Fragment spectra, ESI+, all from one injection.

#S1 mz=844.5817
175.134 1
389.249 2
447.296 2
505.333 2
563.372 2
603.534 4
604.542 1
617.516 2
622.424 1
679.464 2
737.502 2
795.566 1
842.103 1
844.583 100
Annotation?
Ion formula probably C49H83NO8P+. A better scan would help confirm this. Observed at 628 s.
Annotated peaks: 603.534: C39H71O4+ | 505.333: C33H45O4+

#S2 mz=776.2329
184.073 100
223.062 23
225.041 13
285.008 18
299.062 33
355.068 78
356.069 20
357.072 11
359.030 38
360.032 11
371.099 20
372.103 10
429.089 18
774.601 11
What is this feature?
Reads as siloxane background ion. Observed at 630 s.

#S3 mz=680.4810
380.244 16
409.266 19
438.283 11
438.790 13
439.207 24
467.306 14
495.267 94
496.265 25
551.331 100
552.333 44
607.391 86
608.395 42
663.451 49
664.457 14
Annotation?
Likely Tris(2,4-di-tert-butylphenyl)phosphate, CC(C)(C)c1ccc(OP(=O)(Oc2ccc(C(C)(C)C)cc2C(C)(C)C)Oc2ccc(C(C)(C)C)cc2C(C)(C)C)c(C(C)(C)C)c1 (C42H63O4P, [M+NH4]+). Class: Organic phosphoric acids and derivatives. Observed at 709 s.
Annotated peaks: 663.451: C42H64O4P+ | 607.391: C38H56O4P+ | 551.331: C34H48O4P+ | 495.267: C30H40O4P+
Ranked candidates for C42H63O4P [M+NH4]+: Tris(2,4-di-tert-butylphenyl)phosphate, CC(C)(C)c1ccc(OP(=O)(Oc2ccc(C(C)(C)C)cc2C(C)(C)C)Oc2ccc(C(C)(C)C)cc2C(C)(C)C)c(C(C)(C)C)c1 (78%) | not listed (22%)

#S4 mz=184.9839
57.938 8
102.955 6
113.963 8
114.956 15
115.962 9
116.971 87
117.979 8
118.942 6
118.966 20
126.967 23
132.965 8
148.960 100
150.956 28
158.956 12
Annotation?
Reads as inorganic or metal-containing ion. Observed at 795 s.

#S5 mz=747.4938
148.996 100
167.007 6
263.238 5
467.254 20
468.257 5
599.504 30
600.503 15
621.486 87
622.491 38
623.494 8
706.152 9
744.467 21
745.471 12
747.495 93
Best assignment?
[M+Na]+ of C41H73O8P; a weak lead is CCCCCC=CCC=CCCCCCCCC(=O)OCC(COP(=O)(O)OCC)OC(=O)CCCCCCCC=CCC=CCCCCC or something close to it. Class: Glycerophospholipids. Observed at 732 s.
Annotated peaks: 747.495: C41H73NaO8P+ precursor | 599.504: C39H67O4+ | 263.238: C18H31O+ | 167.007: C2H9NaO5P+ | 148.996: C2H7NaO4P+
Ranked candidates for C41H73O8P [M+Na]+: CCCCCC=CCC=CCCCCCCCC(=O)OCC(COP(=O)(O)OCC)OC(=O)CCCCCCCC=CCC=CCCCCC (52%) | CCCC=CCC=CCCCCCCCC(=O)OCC(COP(=O)(O)OCC)OC(=O)CCCCCCCCCC=CCC=CCCCCC (7%) | CCCCC=CCC=CCCCCCCCC(=O)OCC(COP(=O)(O)OCC)OC(=O)CCCCCCCC=CCC=CCCCCCC (3%) | not listed (38%)

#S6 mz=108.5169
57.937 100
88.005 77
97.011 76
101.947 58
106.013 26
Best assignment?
Reads as inorganic or metal-containing ion. A better scan would help confirm this. Observed at 793 s.

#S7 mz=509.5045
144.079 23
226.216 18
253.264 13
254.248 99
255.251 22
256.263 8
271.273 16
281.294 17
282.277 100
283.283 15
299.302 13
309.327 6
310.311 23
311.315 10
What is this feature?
[M+H]+ of C32H64N2O2; a weak lead is N-[2-(tetradecanoylamino)ethyl]hexadecanamide, CCCCCCCCCCCCCCCC(=O)NCCNC(=O)CCCCCCCCCCCCC or something close to it. Observed at 671 s.
Annotated peaks: 310.311: C20H40NO+ | 309.327: C20H41N2+ | 299.302: C18H39N2O+ | 282.277: C18H36NO+ | 281.294: C18H37N2+ | 271.273: C16H35N2O+ | 256.263: C16H34NO+ | 254.248: C16H32NO+ | 253.264: C16H33N2+ | 226.216: C14H28NO+
Ranked candidates for C32H64N2O2 [M+H]+: N-[2-(tetradecanoylamino)ethyl]hexadecanamide, CCCCCCCCCCCCCCCC(=O)NCCNC(=O)CCCCCCCCCCCCC (50%) | not listed (50%)

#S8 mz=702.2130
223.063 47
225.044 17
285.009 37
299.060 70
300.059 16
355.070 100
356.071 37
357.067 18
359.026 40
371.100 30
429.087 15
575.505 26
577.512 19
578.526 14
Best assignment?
Reads as siloxane background ion. Observed at 602 s.

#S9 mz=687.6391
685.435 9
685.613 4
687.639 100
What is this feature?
Composition C42H84N2NaO3+; not identified further. Another ion of the same compound would help confirm this. Observed at 681 s.

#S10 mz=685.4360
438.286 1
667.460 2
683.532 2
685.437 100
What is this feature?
Composition C42H63NaO4P+; not identified further. Another ion of the same compound would help confirm this. Observed at 705 s.

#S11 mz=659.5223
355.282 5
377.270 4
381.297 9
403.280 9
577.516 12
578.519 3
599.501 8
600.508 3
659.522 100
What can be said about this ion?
Ion formula probably C39H72NaO6+. Observed at 653 s.
Annotated peaks: 659.522: C39H72NaO6+ precursor | 403.280: C23H40NaO4+ | 377.270: C23H37O4+

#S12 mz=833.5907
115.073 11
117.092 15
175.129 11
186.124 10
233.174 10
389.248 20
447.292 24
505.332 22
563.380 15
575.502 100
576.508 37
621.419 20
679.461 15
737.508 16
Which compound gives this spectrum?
Ion formula probably C47H87NaO8P+. Another ion of the same compound would help confirm this. Observed at 629 s.
Annotated peaks: 505.332: C28H51NaO4P+ | 233.174: C12H25O4+ | 117.092: C6H13O2+ | 115.073: C6H11O2+

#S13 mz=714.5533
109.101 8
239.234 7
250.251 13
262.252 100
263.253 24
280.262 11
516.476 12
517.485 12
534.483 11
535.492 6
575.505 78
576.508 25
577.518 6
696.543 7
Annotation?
Tentatively the lipid HexCer 34:2;O3 (C40H75NO9, [M+H]+). Observed at 596 s.
Annotated peaks: 696.543: C40H74NO8+ | 577.518: C37H69O4+ | 575.505: C37H67O4+ | 534.483: C34H64NO3+ | 517.485: C31H65O5+ | 516.476: C34H62NO2+ | 280.262: C18H34NO+ | 262.252: C18H32N+ | 250.251: C17H32N+ | 239.234: C16H31O+ | 109.101: C8H13+

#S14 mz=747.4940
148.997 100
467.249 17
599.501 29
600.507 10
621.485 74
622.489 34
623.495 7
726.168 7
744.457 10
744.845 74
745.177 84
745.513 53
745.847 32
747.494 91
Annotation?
Likely CCCCCC=CCC=CCCCCCCCC(=O)OCC(COP(=O)(O)OCC)OC(=O)CCCCCCCC=CCC=CCCCCC or a close isomer (C41H73O8P, [M+Na]+). Observed at 766 s.
Annotated peaks: 747.494: C41H73NaO8P+ precursor | 148.997: C2H7NaO4P+
Ranked candidates for C41H73O8P [M+Na]+: CCCCCC=CCC=CCCCCCCCC(=O)OCC(COP(=O)(O)OCC)OC(=O)CCCCCCCC=CCC=CCCCCC (31%) | CCCC=CCC=CCCCCCCCC(=O)OCC(COP(=O)(O)OCC)OC(=O)CCCCCCCCCC=CCC=CCCCCC (21%) | CCCCC=CCC=CCCCCCCCC(=O)OCC(COP(=O)(O)OCC)OC(=O)CCCCCCCC=CCC=CCCCCCC (7%) | not listed (41%)

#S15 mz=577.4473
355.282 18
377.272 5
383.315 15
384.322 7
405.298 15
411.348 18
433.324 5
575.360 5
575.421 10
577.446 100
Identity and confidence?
Ion C33H62NaO6+, likely [M+Na]+ of C33H62O6; structure open. Observed at 702 s.
Annotated peaks: 577.446: C33H62NaO6+ precursor | 433.324: C25H46NaO4+ | 411.348: C25H47O4+ | 405.298: C23H42NaO4+ | 383.315: C23H43O4+

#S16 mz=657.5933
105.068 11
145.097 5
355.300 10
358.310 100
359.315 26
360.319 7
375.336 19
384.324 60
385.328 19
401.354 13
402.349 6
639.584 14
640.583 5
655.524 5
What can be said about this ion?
Ion formula probably C42H77N2O3+. Observed at 633 s.
Annotated peaks: 639.584: C42H75N2O2+ | 401.354: C26H45N2O+ | 384.324: C26H42NO+ | 375.336: C24H43N2O+ | 358.310: C24H40NO+ | 355.300: C25H39O+ | 145.097: C6H13N2O2+ | 105.068: C8H9+

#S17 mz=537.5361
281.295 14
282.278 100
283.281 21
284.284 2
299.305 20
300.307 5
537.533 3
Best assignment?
[M+H]+ of C34H68N2O2; a weak lead is N-[2-(hexadecanoylamino)ethyl]hexadecanamide, CCCCCCCCCCCCCCCC(=O)NCCNC(=O)CCCCCCCCCCCCCCC or something close to it. Observed at 720 s.
Annotated peaks: 537.533: C34H69N2O2+ precursor | 299.305: C18H39N2O+ | 282.278: C18H36NO+ | 281.295: C18H37N2+
Ranked candidates for C34H68N2O2 [M+H]+: N-[2-(hexadecanoylamino)ethyl]hexadecanamide, CCCCCCCCCCCCCCCC(=O)NCCNC(=O)CCCCCCCCCCCCCCC (68%) | not listed (32%)

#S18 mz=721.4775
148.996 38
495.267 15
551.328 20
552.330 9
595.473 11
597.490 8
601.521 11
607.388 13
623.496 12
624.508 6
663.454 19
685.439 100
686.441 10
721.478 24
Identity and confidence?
Ion formula probably C39H71NaO8P+. A better scan would help confirm this. Much of the strong signal is not assigned to this ion. Observed at 710 s.

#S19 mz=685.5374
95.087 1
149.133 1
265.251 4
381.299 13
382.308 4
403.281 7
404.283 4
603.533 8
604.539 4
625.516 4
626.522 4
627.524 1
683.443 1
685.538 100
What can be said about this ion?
Ion formula probably C41H74NaO6+. Observed at 661 s.
Annotated peaks: 685.538: C41H74NaO6+ precursor | 149.133: C11H17+ | 95.087: C7H11+

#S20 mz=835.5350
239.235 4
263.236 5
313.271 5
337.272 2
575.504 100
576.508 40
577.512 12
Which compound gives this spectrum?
Tentatively the lipid PI 34:2 (C43H79O13P, [M+H]+). Observed at 605 s.
Annotated peaks: 575.504: C37H67O4+ | 313.271: C19H37O3+ | 263.236: C18H31O+

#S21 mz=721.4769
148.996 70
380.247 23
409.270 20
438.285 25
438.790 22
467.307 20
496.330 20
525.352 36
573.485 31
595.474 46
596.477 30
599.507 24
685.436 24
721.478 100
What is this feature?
Ion C39H71NaO8P+, likely [M+Na]+ of C39H71O8P; structure open. A better scan would help confirm this. Observed at 749 s.
Annotated peaks: 721.478: C39H71NaO8P+ precursor | 148.996: C2H7NaO4P+
Ranked candidates for C39H71O8P [M+Na]+: CCC=CCC=CCC=CCCCCCCCC(=O)OC(COC(=O)CCCCCCCCCCCCCCC)COP(=O)(O)OCC (13%) | CCCCCC=CCC=CCC=CCCCCCCC(=O)OC(COC(=O)CCCCCCCCCCCCC)COP(=O)(O)OCC (in silico) (3%) | not listed (84%)

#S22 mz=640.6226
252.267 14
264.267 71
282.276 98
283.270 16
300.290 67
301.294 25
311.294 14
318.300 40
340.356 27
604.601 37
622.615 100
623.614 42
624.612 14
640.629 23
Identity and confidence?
Likely the lipid Cer 40:0;O3 (C40H81NO4, [M+H]+). Observed at 643 s.
Annotated peaks: 622.615: C40H80NO3+ | 604.601: C40H78NO2+ | 340.356: C22H46NO+ | 318.300: C18H40NO3+ | 311.294: C20H39O2+ | 300.290: C18H38NO2+ | 282.276: C18H36NO+ | 264.267: C18H34N+ | 252.267: C17H34N+

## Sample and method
Source given for the study: food metagenome
MS platform: maXis
Method: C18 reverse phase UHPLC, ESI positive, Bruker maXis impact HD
Extract: ethanol-water (19:1)
Material: Nutrition_bar_or_meal_replacement_bar_NFS
Food category: food_source_complex
Setting: solid material, frozen
Data set: GFOP - Food - Beverage - Data set 1
MassIVE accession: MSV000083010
